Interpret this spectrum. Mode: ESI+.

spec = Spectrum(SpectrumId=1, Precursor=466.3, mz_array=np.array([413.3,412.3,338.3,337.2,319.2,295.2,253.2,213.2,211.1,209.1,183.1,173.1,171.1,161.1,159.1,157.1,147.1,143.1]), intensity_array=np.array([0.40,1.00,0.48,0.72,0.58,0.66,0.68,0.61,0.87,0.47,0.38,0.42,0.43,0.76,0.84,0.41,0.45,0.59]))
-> Tentative composition C26H44NO6+. A better scan would help confirm this. Estimated probability 0.80. Observed at 5.2 min.

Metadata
Study organism: Actinomyces
Mass spectrometer: maXis
Study design: Fractions of extracts from 39 marine-derived actinomycete bacterial strains were analysed by LC-MS for natural product discovery. Solvent blanks are interspersed between samples. No experimental comparison is designed.
Title: ICBG Stuffs Upload
